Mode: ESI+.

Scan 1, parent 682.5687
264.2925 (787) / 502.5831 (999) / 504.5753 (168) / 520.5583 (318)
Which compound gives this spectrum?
Composition C40H76NO7+; not identified further. A better scan would help confirm this. Some main peaks are unassigned, so the spectrum may be mixed. RT 61.4 min.

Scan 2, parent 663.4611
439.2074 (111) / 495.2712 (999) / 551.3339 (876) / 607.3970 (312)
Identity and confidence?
Likely Tris(2,4-di-tert-butylphenyl)phosphate, CC(C)(C)c1ccc(OP(=O)(Oc2ccc(C(C)(C)C)cc2C(C)(C)C)Oc2ccc(C(C)(C)C)cc2C(C)(C)C)c(C(C)(C)C)c1 (C42H63O4P, [M+H]+). Class: Organic phosphoric acids and derivatives. (p = 0.80). RT 61.6 min.
Assigned peaks: m/z 607.3970 C38H56O4P+ (loss of C4H8) | m/z 551.3339 C34H48O4P+ (loss of C8H16) | m/z 495.2712 C30H40O4P+ (loss of C12H24) | m/z 439.2074 C26H32O4P+
Structure candidates for C42H63O4P [M+H]+, most likely first: Tris(2,4-di-tert-butylphenyl)phosphate, CC(C)(C)c1ccc(OP(=O)(Oc2ccc(C(C)(C)C)cc2C(C)(C)C)Oc2ccc(C(C)(C)C)cc2C(C)(C)C)c(C(C)(C)C)c1 (0.80) | tris(3,5-ditert-butylphenyl) phosphate, CC(C)(C)c1cc(OP(=O)(Oc2cc(C(C)(C)C)cc(C(C)(C)C)c2)Oc2cc(C(C)(C)C)cc(C(C)(C)C)c2)cc(C(C)(C)C)c1 (0.04) | something else (0.16)

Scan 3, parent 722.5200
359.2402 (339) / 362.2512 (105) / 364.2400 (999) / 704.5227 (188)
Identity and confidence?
Composition C41H73NO7P+; not identified further. A better scan would help confirm this. RT 62.0 min.

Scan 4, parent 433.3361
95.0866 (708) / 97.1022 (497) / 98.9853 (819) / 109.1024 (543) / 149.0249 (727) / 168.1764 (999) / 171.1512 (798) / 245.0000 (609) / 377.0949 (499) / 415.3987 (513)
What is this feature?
Tentative composition C27H45O4+. A better scan would help confirm this. RT 62.0 min.

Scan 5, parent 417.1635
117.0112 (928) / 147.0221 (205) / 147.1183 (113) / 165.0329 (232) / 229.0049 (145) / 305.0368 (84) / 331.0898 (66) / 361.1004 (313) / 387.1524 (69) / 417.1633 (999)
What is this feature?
[M+H]+ of C19H30O6P2; a weak lead is CC(C)(C)c1ccc(OP2OCC3(COP(O)OC3)CO2)c(C(C)(C)C)c1 or something close to it. (p = 0.52). RT 62.1 min.
Assigned peaks: m/z 417.1633 C19H31O6P2+ precursor | m/z 387.1524 C18H29O5P2+ (loss of CH2O) | m/z 361.1004 C15H23O6P2+ (loss of C4H8) | m/z 331.0898 C14H21O5P2+ (loss of C5H10O) | m/z 305.0368 C11H15O6P2+ (loss of C8H16) | m/z 147.1183 C11H15+ | m/z 147.0221 C5H8O3P+
Structure candidates for C19H30O6P2 [M+H]+, most likely first: CC(C)(C)c1ccc(OP2OCC3(COP(O)OC3)CO2)c(C(C)(C)C)c1 (0.35) | CC(C)(C)c1cccc(C(C)(C)C)c1OP1OCC2(COP(O)OC2)CO1 (in silico) (0.03) | something else (0.62)

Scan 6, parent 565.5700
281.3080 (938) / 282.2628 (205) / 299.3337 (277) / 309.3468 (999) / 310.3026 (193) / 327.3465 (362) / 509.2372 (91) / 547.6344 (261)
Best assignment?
Composition C36H73N2O2+; not identified further. A better scan would help confirm this. RT 62.3 min.

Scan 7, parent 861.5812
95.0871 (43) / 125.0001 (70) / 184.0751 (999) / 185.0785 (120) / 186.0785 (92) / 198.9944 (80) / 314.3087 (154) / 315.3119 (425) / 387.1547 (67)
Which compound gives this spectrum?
Tentatively the lipid PC 40:9;O (C48H78NO9P, [M+NH4]+). A better scan would help confirm this. (p = 0.66). RT 62.4 min.
Assigned peaks: m/z 314.3087 C19H40NO2+ | m/z 184.0751 C5H15NO4P+ | m/z 95.0871 C7H11+

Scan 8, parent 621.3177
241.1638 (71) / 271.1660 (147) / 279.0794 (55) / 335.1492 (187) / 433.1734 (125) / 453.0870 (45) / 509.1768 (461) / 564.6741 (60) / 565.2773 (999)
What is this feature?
Composition C33H51O7P2+; not identified further. A better scan would help confirm this. Some main peaks are unassigned, so the spectrum may be mixed. RT 62.4 min.

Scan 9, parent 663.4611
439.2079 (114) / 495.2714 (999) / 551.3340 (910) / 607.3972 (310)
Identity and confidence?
Likely Tris(2,4-di-tert-butylphenyl)phosphate, CC(C)(C)c1ccc(OP(=O)(Oc2ccc(C(C)(C)C)cc2C(C)(C)C)Oc2ccc(C(C)(C)C)cc2C(C)(C)C)c(C(C)(C)C)c1 (C42H63O4P, [M+H]+). Class: Organic phosphoric acids and derivatives. (p = 0.80). RT 62.6 min.
Assigned peaks: m/z 607.3972 C38H56O4P+ (loss of C4H8) | m/z 551.3340 C34H48O4P+ (loss of C8H16) | m/z 495.2714 C30H40O4P+ (loss of C12H24) | m/z 439.2079 C26H32O4P+
Structure candidates for C42H63O4P [M+H]+, most likely first: Tris(2,4-di-tert-butylphenyl)phosphate, CC(C)(C)c1ccc(OP(=O)(Oc2ccc(C(C)(C)C)cc2C(C)(C)C)Oc2ccc(C(C)(C)C)cc2C(C)(C)C)c(C(C)(C)C)c1 (0.80) | tris(3,5-ditert-butylphenyl) phosphate, CC(C)(C)c1cc(OP(=O)(Oc2cc(C(C)(C)C)cc(C(C)(C)C)c2)Oc2cc(C(C)(C)C)cc(C(C)(C)C)c2)cc(C(C)(C)C)c1 (0.04) | something else (0.16)

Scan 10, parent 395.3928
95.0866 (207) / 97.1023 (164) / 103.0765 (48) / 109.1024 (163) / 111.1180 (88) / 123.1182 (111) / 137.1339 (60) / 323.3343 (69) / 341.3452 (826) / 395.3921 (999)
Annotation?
Tentative composition C26H51O2+. (p = 0.89). RT 62.6 min.
Assigned peaks: m/z 395.3921 C26H51O2+ precursor | m/z 341.3452 C22H45O2+ (loss of C4H6) | m/z 323.3343 C22H43O+ (loss of C4H8O) | m/z 137.1339 C10H17+ | m/z 123.1182 C9H15+ | m/z 111.1180 C8H15+ | m/z 109.1024 C8H13+ | m/z 103.0765 C5H11O2+ | m/z 97.1023 C7H13+ | m/z 95.0866 C7H11+

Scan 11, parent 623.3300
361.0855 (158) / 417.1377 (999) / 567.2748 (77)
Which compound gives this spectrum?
Tentative composition C33H53O7P2+. This ion alone may not settle the call. Some main peaks are unassigned, so the spectrum may be mixed. RT 62.6 min.

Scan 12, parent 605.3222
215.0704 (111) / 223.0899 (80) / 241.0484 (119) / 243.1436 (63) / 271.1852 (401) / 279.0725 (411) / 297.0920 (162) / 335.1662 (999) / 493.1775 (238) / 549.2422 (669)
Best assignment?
Composition C33H51O6P2+; not identified further. A better scan would help confirm this. RT 62.7 min.

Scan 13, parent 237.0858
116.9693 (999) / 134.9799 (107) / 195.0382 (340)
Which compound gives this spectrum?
Likely calcium adduct ion: CaC8H21O3S+. A better scan would help confirm this. (p = 0.80). RT 62.8 min.

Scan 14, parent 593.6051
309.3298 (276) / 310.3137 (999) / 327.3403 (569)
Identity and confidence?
[M+H]+ of C38H76N2O2; a weak lead is CCCCCCCCCCCCCCCCCC(=O)NCCNC(=O)CCCCCCCCCCCCCCCCC or something close to it. A better scan would help confirm this. (p = 0.55). RT 62.8 min.
Assigned peaks: m/z 327.3403 C20H43N2O+ | m/z 310.3137 C20H40NO+ | m/z 309.3298 C20H41N2+
Structure candidates for C38H76N2O2 [M+H]+, most likely first: CCCCCCCCCCCCCCCCCC(=O)NCCNC(=O)CCCCCCCCCCCCCCCCC (0.55) | something else (0.45)

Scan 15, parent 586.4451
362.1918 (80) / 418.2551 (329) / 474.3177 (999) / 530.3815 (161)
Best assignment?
C36H61NO3P+; most likely C36H60NO3P as [M+H]+. No structure assigned. Class: Benzene and substituted derivatives. (p = 0.81). RT 62.9 min.
Assigned peaks: m/z 530.3815 C32H53NO3P+ (loss of C4H8) | m/z 474.3177 C28H45NO3P+ (loss of C8H16) | m/z 418.2551 C24H37NO3P+ (loss of C12H24) | m/z 362.1918 C20H29NO3P+
Structure candidates for C36H60NO3P [M+H]+, most likely first: CCCCN(CCCC)P(=O)(Oc1ccc(C(C)(C)C)cc1C(C)(C)C)Oc1ccc(C(C)(C)C)cc1C(C)(C)C (in silico) (0.11) | CC(C)(C)c1cc(C(C)(C)C)c(OP(N)(=O)Oc2c(C(C)(C)C)cc(C(C)(C)C)cc2C(C)(C)C)c(C(C)(C)C)c1 (in silico) (0.03) | something else (0.86)

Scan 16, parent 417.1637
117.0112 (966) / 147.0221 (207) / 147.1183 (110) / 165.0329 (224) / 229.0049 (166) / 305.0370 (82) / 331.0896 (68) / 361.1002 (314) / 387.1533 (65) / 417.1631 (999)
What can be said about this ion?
[M+H]+ of C19H30O6P2; a weak lead is CC(C)(C)c1ccc(OP2OCC3(COP(O)OC3)CO2)c(C(C)(C)C)c1 or something close to it. (p = 0.52). RT 63.2 min.
Assigned peaks: m/z 417.1631 C19H31O6P2+ precursor | m/z 387.1533 C18H29O5P2+ (loss of CH2O) | m/z 361.1002 C15H23O6P2+ (loss of C4H8) | m/z 331.0896 C14H21O5P2+ (loss of C5H10O) | m/z 305.0370 C11H15O6P2+ (loss of C8H16) | m/z 147.1183 C11H15+ | m/z 147.0221 C5H8O3P+
Structure candidates for C19H30O6P2 [M+H]+, most likely first: CC(C)(C)c1ccc(OP2OCC3(COP(O)OC3)CO2)c(C(C)(C)C)c1 (0.35) | CC(C)(C)c1cccc(C(C)(C)C)c1OP1OCC2(COP(O)OC2)CO1 (in silico) (0.03) | something else (0.62)

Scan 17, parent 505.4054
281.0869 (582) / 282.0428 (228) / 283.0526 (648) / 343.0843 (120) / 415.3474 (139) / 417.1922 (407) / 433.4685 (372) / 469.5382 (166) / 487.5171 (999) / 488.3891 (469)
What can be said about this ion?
Reads as siloxane background ion. A better scan would help confirm this. (p = 0.91). RT 63.2 min.

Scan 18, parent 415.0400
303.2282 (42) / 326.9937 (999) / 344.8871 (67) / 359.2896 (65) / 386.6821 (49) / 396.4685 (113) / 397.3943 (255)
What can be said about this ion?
Reads as inorganic or metal-containing ion. A better scan would help confirm this. (p = 0.78). RT 63.3 min.

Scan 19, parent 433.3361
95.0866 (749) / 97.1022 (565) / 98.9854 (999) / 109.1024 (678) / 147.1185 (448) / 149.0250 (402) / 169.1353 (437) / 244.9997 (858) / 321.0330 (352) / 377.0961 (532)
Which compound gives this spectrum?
Tentative composition C27H45O4+. (p = 0.51). RT 63.3 min.
Assigned peaks: m/z 149.0250 C8H5O3+ | m/z 147.1185 C11H15+ | m/z 109.1024 C8H13+ | m/z 97.1022 C7H13+ | m/z 95.0866 C7H11+

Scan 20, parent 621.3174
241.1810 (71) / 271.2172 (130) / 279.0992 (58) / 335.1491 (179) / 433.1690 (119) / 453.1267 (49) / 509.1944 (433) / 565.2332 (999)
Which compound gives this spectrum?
Composition C33H51O7P2+; not identified further. A better scan would help confirm this. RT 63.5 min.

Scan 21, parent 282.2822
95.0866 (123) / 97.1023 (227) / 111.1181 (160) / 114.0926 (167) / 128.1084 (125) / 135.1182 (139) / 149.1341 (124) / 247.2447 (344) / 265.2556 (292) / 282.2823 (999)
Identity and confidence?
Likely the lipid FA 18:1 amide (C18H35NO, [M+H]+). (p = 0.75). RT 63.7 min.
Assigned peaks: m/z 282.2823 C18H36NO+ precursor | m/z 265.2556 C18H33O+ (loss of NH3) | m/z 247.2447 C18H31+ (loss of H2O + NH3) | m/z 149.1341 C11H17+ (loss of C7H19NO) | m/z 135.1182 C10H15+ (loss of C8H21NO) | m/z 128.1084 C7H14NO+ (loss of C11H22) | m/z 114.0926 C6H12NO+ (loss of C12H24) | m/z 111.1181 C8H15+ (loss of C10H21NO) | m/z 97.1023 C7H13+ (loss of C11H23NO) | m/z 95.0866 C7H11+ (loss of C11H25NO)

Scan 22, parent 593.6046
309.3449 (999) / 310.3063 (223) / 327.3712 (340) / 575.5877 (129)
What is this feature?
[M+H]+ of C38H76N2O2; a weak lead is CCCCCCCCCCCCCCCCCC(=O)NCCNC(=O)CCCCCCCCCCCCCCCCC or something close to it. Class: Fatty Acyls. A better scan would help confirm this. (p = 0.69). RT 63.8 min.
Assigned peaks: m/z 575.5877 C38H75N2O+ (loss of H2O)
Structure candidates for C38H76N2O2 [M+H]+, most likely first: CCCCCCCCCCCCCCCCCC(=O)NCCNC(=O)CCCCCCCCCCCCCCCCC (0.69) | something else (0.31)

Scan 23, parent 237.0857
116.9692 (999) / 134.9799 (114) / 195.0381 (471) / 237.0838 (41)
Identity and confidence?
Likely calcium adduct ion: CaC8H21O3S+. A better scan would help confirm this. (p = 0.76). RT 63.9 min.

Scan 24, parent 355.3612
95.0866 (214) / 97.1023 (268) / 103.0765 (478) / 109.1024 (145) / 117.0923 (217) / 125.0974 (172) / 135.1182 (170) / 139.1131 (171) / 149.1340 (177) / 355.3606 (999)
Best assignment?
[M+H]+ of C23H46O2; a weak lead is Methyl behenate, CCCCCCCCCCCCCCCCCCCCCC(=O)OC or something close to it. Class: Fatty Acyls. (p = 0.52). RT 64.1 min.
Assigned peaks: m/z 355.3606 C23H47O2+ precursor | m/z 149.1340 C11H17+ | m/z 139.1131 C9H15O+ | m/z 135.1182 C10H15+ | m/z 125.0974 C8H13O+ | m/z 117.0923 C6H13O2+ | m/z 109.1024 C8H13+ | m/z 103.0765 C5H11O2+ | m/z 97.1023 C7H13+ | m/z 95.0866 C7H11+
Structure candidates for C23H46O2 [M+H]+, most likely first: Methyl behenate, CCCCCCCCCCCCCCCCCCCCCC(=O)OC (0.41) | something else (0.59)

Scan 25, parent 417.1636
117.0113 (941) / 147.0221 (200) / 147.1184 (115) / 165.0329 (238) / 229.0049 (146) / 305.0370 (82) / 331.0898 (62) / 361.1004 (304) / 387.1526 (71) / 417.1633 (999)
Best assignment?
[M+H]+ of C19H30O6P2; a weak lead is CC(C)(C)c1ccc(OP2OCC3(COP(O)OC3)CO2)c(C(C)(C)C)c1 or something close to it. (p = 0.52). RT 64.2 min.
Assigned peaks: m/z 417.1633 C19H31O6P2+ precursor | m/z 387.1526 C18H29O5P2+ (loss of CH2O) | m/z 361.1004 C15H23O6P2+ (loss of C4H8) | m/z 331.0898 C14H21O5P2+ (loss of C5H10O) | m/z 305.0370 C11H15O6P2+ (loss of C8H16) | m/z 147.1184 C11H15+ | m/z 147.0221 C5H8O3P+
Structure candidates for C19H30O6P2 [M+H]+, most likely first: CC(C)(C)c1ccc(OP2OCC3(COP(O)OC3)CO2)c(C(C)(C)C)c1 (0.35) | CC(C)(C)c1cccc(C(C)(C)C)c1OP1OCC2(COP(O)OC2)CO1 (in silico) (0.03) | something else (0.62)

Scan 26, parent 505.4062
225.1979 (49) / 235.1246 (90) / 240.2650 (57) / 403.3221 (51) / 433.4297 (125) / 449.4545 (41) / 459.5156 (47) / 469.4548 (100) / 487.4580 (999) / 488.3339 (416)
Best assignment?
Tentative composition C30H53N2O4+. A better scan would help confirm this. Some main peaks are unassigned, so the spectrum may be mixed. RT 64.3 min.

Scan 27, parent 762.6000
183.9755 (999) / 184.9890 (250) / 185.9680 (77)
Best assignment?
Tentative composition C42H85NO8P+. A better scan would help confirm this. RT 64.3 min.

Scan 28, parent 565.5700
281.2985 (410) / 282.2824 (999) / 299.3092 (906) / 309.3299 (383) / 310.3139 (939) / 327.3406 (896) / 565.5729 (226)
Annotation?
[M+H]+ of C36H72N2O2; probably N-[2-(hexadecanoylamino)ethyl]octadecanamide, CCCCCCCCCCCCCCCCCC(=O)NCCNC(=O)CCCCCCCCCCCCCCC or a near isomer. Class: Fatty Acyls. (p = 0.73). RT 64.4 min.
Assigned peaks: m/z 565.5729 C36H73N2O2+ precursor | m/z 327.3406 C20H43N2O+ | m/z 310.3139 C20H40NO+ | m/z 309.3299 C20H41N2+ | m/z 299.3092 C18H39N2O+ | m/z 282.2824 C18H36NO+ | m/z 281.2985 C18H37N2+
Structure candidates for C36H72N2O2 [M+H]+, most likely first: N-[2-(hexadecanoylamino)ethyl]octadecanamide, CCCCCCCCCCCCCCCCCC(=O)NCCNC(=O)CCCCCCCCCCCCCCC (0.73) | something else (0.27)

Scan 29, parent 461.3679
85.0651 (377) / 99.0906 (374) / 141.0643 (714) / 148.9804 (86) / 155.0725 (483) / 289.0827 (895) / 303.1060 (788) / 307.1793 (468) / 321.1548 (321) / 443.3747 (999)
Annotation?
Tentative composition C29H49O4+. A better scan would help confirm this. Some main peaks are unassigned, so the spectrum may be mixed. RT 64.6 min.

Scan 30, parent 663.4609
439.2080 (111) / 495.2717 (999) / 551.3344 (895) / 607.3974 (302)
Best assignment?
Likely Tris(2,4-di-tert-butylphenyl)phosphate, CC(C)(C)c1ccc(OP(=O)(Oc2ccc(C(C)(C)C)cc2C(C)(C)C)Oc2ccc(C(C)(C)C)cc2C(C)(C)C)c(C(C)(C)C)c1 (C42H63O4P, [M+H]+). Class: Organic phosphoric acids and derivatives. (p = 0.80). RT 64.7 min.
Assigned peaks: m/z 607.3974 C38H56O4P+ (loss of C4H8) | m/z 551.3344 C34H48O4P+ (loss of C8H16) | m/z 495.2717 C30H40O4P+ (loss of C12H24) | m/z 439.2080 C26H32O4P+
Structure candidates for C42H63O4P [M+H]+, most likely first: Tris(2,4-di-tert-butylphenyl)phosphate, CC(C)(C)c1ccc(OP(=O)(Oc2ccc(C(C)(C)C)cc2C(C)(C)C)Oc2ccc(C(C)(C)C)cc2C(C)(C)C)c(C(C)(C)C)c1 (0.80) | tris(3,5-ditert-butylphenyl) phosphate, CC(C)(C)c1cc(OP(=O)(Oc2cc(C(C)(C)C)cc(C(C)(C)C)c2)Oc2cc(C(C)(C)C)cc(C(C)(C)C)c2)cc(C(C)(C)C)c1 (0.04) | something else (0.16)

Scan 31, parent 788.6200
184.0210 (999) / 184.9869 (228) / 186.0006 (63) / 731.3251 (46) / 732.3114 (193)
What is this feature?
Tentative composition C44H87NO8P+. A better scan would help confirm this. RT 64.7 min.

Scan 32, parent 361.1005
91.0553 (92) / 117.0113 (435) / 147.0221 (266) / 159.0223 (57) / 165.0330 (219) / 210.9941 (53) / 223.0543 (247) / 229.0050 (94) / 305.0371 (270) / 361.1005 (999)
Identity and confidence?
Likely calcium adduct ion: CaC17H21O6+. (p = 0.58). RT 64.9 min.

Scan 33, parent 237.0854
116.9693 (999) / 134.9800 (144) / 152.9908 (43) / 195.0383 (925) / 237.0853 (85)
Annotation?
Likely calcium adduct ion: CaC8H21O3S+. A better scan would help confirm this. (p = 0.77). RT 64.9 min.

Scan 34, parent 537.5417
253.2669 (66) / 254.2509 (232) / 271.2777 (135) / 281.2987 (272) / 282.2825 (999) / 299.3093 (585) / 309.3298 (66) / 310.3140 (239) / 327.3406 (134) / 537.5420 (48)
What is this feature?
C34H69N2O2+; most likely C34H68N2O2 as [M+H]+. No structure assigned. Class: Fatty Acyls. (p = 0.99). RT 65.0 min.
Assigned peaks: m/z 537.5420 C34H69N2O2+ precursor | m/z 327.3406 C20H43N2O+ | m/z 310.3140 C20H40NO+ | m/z 309.3298 C20H41N2+ | m/z 299.3093 C18H39N2O+ | m/z 282.2825 C18H36NO+ | m/z 281.2987 C18H37N2+ | m/z 271.2777 C16H35N2O+ | m/z 254.2509 C16H32NO+ | m/z 253.2669 C16H33N2+
Structure candidates for C34H68N2O2 [M+H]+, most likely first: N-[2-(hexadecanoylamino)ethyl]hexadecanamide, CCCCCCCCCCCCCCCC(=O)NCCNC(=O)CCCCCCCCCCCCCCC (0.30) | CCCCCCCCCCCCCCCCCC(=O)NCCNC(=O)CCCCCCCCCCCCC (in silico) (0.04) | something else (0.66)

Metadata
Sample origin: Mus musculus
Mass spectrometer: LTQ Orbitrap Velos
Preparation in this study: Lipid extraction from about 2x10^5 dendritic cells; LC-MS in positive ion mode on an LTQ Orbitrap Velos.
Run details: time: 0 h; treatment: untreated; material: dendritic cells; method: lipidomics, positive mode, LTQ Orbitrap Velos
Data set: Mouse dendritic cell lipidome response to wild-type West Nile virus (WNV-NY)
Tags: omics, proteomics, West Nile virus
Repository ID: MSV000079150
